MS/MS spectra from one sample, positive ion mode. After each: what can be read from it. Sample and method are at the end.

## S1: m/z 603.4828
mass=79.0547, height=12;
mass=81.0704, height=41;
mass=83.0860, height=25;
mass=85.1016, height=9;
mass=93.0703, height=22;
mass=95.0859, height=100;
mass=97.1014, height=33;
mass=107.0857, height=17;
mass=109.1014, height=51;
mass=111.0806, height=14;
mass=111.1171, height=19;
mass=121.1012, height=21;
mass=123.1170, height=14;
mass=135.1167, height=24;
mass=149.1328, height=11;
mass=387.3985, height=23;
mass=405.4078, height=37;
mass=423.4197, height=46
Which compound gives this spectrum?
C34H67O8+; most likely C34H66O8 as [M+H]+. No structure assigned. It comes off at 547 s.
Fragment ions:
- 79.0547 = C6H7+
- 81.0704 = C6H9+
- 83.0860 = C6H11+
- 85.1016 = C6H13+
- 93.0703 = C7H9+
- 95.0859 = C7H11+
- 97.1014 = C7H13+
- 107.0857 = C8H11+
- 109.1014 = C8H13+
- 111.0806 = C7H11O+
- 111.1171 = C8H15+
- 121.1012 = C9H13+
- 123.1170 = C9H15+
- 135.1167 = C10H15+
- 149.1328 = C11H17+
- 423.4197 = C28H55O2+

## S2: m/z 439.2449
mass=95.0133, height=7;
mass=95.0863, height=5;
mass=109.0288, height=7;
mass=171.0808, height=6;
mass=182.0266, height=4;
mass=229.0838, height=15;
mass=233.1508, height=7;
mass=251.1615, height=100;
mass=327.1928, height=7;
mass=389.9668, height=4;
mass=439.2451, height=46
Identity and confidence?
Formula candidates: C25H36NaO5+ 0.62. The first would be C25H36O5 as [M+Na]+. Assuming C25H36NaO5+: fragment formulas: 327.1928 C19H28NaO3+, 251.1615 C13H24NaO3+, 233.1508 C13H22NaO2+, 229.0838 C12H14NaO3+, 171.0808 C12H11O+, 109.0288 C6H5O2+, 95.0863 C7H11+, 95.0133 C5H3O2+. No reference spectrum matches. It comes off at 415 s.

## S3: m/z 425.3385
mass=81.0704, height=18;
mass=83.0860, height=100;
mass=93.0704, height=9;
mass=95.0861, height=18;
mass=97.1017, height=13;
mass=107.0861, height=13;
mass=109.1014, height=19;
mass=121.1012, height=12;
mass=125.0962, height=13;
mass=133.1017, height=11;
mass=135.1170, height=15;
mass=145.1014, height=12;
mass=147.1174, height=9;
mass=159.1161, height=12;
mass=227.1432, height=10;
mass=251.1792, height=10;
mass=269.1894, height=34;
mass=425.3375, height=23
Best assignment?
Best ion formula, uncertain: C27H46NaO2+. Another ion of the same compound would help confirm this. It comes off at 634 s.
Fragment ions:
- 81.0704 = C6H9+
- 83.0860 = C6H11+
- 93.0704 = C7H9+
- 95.0861 = C7H11+
- 97.1017 = C7H13+
- 107.0861 = C8H11+
- 109.1014 = C8H13+
- 121.1012 = C9H13+
- 125.0962 = C8H13O+
- 133.1017 = C10H13+
- 135.1170 = C10H15+
- 145.1014 = C11H13+
- 147.1174 = C11H15+
- 159.1161 = C12H15+
- 425.3375 = precursor

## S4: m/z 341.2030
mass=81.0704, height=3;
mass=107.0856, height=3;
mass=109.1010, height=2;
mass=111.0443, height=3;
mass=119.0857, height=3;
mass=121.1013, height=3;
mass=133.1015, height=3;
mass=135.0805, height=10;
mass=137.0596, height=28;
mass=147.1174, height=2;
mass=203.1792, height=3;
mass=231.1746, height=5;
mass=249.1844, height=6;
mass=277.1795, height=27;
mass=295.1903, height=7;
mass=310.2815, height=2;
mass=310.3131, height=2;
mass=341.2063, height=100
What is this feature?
Small ions: 147.1174 C11H15+, 135.0805 C9H11O+, 133.1015 C10H13+, 121.1013 C9H13+, 119.0857 C9H11+, 111.0443 C6H7O2+, 109.1010 C8H13+, 107.0856 C8H11+, 81.0704 C6H9+. Formula: undetermined. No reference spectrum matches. It comes off at 414 s.

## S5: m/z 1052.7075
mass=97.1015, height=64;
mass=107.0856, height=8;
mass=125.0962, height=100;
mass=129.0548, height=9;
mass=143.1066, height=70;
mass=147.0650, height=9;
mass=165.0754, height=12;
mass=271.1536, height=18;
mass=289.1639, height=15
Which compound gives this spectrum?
Small ions: 143.1066 C8H15O2+, 129.0548 C6H9O3+, 125.0962 C8H13O+, 107.0856 C8H11+, 97.1015 C7H13+. Formula: undetermined. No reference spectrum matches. It comes off at 582 s.

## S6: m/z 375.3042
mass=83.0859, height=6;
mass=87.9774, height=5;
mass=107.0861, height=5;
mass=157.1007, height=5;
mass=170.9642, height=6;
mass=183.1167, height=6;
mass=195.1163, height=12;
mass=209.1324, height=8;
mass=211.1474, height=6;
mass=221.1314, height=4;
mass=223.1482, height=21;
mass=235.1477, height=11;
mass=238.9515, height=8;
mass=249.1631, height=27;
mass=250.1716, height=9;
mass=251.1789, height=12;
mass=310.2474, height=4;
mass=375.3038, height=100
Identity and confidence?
Best ion formula, uncertain: C28H39+. It comes off at 691 s.
Fragment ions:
- 83.0859 = C6H11+
- 107.0861 = C8H11+
- 157.1007 = C12H13+
- 183.1167 = C14H15+
- 195.1163 = C15H15+
- 209.1324 = C16H17+
- 211.1474 = C16H19+
- 223.1482 = C17H19+
- 235.1477 = C18H19+
- 249.1631 = C19H21+
- 250.1716 = C19H22+•
- 251.1789 = C19H23+
- 375.3038 = precursor

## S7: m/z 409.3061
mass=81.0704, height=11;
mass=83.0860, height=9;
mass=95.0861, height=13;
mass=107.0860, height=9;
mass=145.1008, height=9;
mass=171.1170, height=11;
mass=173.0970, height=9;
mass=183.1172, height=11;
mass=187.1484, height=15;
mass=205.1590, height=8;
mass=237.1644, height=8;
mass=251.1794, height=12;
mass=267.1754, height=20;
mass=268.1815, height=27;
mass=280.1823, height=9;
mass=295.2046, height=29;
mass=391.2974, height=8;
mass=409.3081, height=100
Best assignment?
Losses from the precursor: H2O to 391.2974. Small ions: 171.1170 C13H15+, 107.0860 C8H11+, 95.0861 C7H11+, 83.0860 C6H11+, 81.0704 C6H9+. Formula: undetermined. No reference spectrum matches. It comes off at 499 s.

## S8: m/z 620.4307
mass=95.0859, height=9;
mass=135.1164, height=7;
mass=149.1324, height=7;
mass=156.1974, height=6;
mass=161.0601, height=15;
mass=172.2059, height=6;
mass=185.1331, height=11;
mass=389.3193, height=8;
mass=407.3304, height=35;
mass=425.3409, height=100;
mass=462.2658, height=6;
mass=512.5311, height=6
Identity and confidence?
Best ion formula, uncertain: C39H58NO5+. It comes off at 591 s.
Fragment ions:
- 95.0859 = C7H11+
- 135.1164 = C10H15+
- 149.1324 = C11H17+
- 161.0601 = C10H9O2+
- 172.2059 = C11H26N+
- 185.1331 = C14H17+
- 407.3304 = C29H43O+
- 425.3409 = C29H45O2+
- 462.2658 = C29H36NO4+

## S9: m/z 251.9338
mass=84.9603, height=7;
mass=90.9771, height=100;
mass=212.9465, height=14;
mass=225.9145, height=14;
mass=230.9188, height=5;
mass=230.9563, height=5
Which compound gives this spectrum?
Reads as inorganic or metal-containing ion. It comes off at 857 s.

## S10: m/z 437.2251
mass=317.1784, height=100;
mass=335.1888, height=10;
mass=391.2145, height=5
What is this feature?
Formula candidates: C26H33N2O2S+ 0.59. The first would be C26H32N2O2S as [M+H]+. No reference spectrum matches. It comes off at 419 s.

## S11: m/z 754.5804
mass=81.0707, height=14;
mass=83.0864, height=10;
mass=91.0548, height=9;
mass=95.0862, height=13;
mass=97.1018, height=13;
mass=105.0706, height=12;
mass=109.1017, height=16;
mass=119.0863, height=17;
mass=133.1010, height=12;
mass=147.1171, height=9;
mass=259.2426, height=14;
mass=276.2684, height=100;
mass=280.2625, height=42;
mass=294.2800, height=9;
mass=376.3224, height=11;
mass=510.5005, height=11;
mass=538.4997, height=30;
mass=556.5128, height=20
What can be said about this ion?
C43H80NO9+; most likely C43H79NO9 as [M+H]+. No structure assigned. It comes off at 702 s.
Fragment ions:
- 81.0707 = C6H9+
- 83.0864 = C6H11+
- 91.0548 = C7H7+
- 95.0862 = C7H11+
- 97.1018 = C7H13+
- 105.0706 = C8H9+
- 109.1017 = C8H13+
- 119.0863 = C9H11+
- 133.1010 = C10H13+
- 147.1171 = C11H15+
- 259.2426 = C19H31+
- 276.2684 = C19H34N+
- 294.2800 = C19H36NO+
- 376.3224 = C24H42NO2+

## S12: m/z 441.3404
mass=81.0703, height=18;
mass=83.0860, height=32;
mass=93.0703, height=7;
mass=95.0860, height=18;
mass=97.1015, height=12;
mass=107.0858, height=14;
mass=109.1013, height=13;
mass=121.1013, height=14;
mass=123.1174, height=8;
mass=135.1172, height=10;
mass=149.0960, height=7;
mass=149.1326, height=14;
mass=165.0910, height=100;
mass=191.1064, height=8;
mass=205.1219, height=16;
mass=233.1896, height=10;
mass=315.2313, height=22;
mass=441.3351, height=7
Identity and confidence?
Formula candidates: C26H49O3S+ 0.70. Assuming C26H49O3S+: assigned ions: 233.1896 C16H25O+, 205.1219 C13H17O2+, 191.1064 C12H15O2+, 165.0910 C10H13O2+, 149.1326 C11H17+, 149.0960 C10H13O+, 135.1172 C10H15+, 123.1174 C9H15+, 121.1013 C9H13+, 109.1013 C8H13+, 107.0858 C8H11+, 97.1015 C7H13+, 95.0860 C7H11+, 93.0703 C7H9+, 83.0860 C6H11+, 81.0703 C6H9+. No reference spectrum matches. It comes off at 563 s.

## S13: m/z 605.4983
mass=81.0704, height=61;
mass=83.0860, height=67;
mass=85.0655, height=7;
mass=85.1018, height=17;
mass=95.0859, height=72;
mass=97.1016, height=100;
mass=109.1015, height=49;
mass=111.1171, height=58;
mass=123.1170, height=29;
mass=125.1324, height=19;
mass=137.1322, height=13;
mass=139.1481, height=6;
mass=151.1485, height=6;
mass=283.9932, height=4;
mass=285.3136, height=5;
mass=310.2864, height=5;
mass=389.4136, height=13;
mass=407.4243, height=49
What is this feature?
Tentatively CC(O)CCCCCCCCCCCCCCCCCCCCCCCC(O)CCOC1OC(CO)C(O)C(O)C1O or a related isomer (C34H68O8, [M+H]+). Class: Fatty Acyls. It comes off at 532 s.
Fragment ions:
- 81.0704 = C6H9+
- 83.0860 = C6H11+
- 85.0655 = C5H9O+
- 85.1018 = C6H13+
- 95.0859 = C7H11+
- 97.1016 = C7H13+
- 109.1015 = C8H13+
- 111.1171 = C8H15+
- 123.1170 = C9H15+
- 125.1324 = C9H17+
- 137.1322 = C10H17+
- 139.1481 = C10H19+
- 151.1485 = C11H19+
- 407.4243 = C28H55O+
Ranked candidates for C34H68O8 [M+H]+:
- CC(O)CCCCCCCCCCCCCCCCCCCCCCCC(O)CCOC1OC(CO)C(O)C(O)C1O, p=65%
- CC(CCCCCCCCCCCCCCCCCCCCCCCC(O)CCO)OC1OC(CO)C(O)C(O)C1O (in silico), p=3%
- not listed, p=32%

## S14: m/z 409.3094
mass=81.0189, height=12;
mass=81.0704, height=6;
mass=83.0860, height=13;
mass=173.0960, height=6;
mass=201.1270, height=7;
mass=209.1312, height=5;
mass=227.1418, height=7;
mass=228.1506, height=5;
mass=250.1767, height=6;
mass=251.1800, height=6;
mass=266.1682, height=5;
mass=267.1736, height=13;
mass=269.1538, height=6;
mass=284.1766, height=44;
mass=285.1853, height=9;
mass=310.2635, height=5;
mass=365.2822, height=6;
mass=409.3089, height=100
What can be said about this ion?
Best ion formula, uncertain: C28H41O2+. It comes off at 556 s.
Fragment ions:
- 81.0704 = C6H9+
- 83.0860 = C6H11+
- 173.0960 = C12H13O+
- 201.1270 = C14H17O+
- 228.1506 = C16H20O+•
- 251.1800 = C19H23+
- 269.1538 = C18H21O2+
- 284.1766 = C19H24O2+•
- 285.1853 = C19H25O2+
- 409.3089 = precursor
Ranked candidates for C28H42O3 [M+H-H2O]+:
- 5,8-Epidioxyergosta-6,9(11),22-trien-3-ol, CC(C)C(C)C=CC(C)C1CCC2C34C=CC5(CC(O)CCC5(C)C3=CCC12C)OO4, p=10%
- not listed, p=90%

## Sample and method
Species: Stachytarpheta cayennensis
Mass spectrometer: Q Exactive
Method: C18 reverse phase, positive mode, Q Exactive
Material: plant
Extract: methanol-water (4:1)
Latitude and longitude as deposited: 21.62 N, 158.02 W
Data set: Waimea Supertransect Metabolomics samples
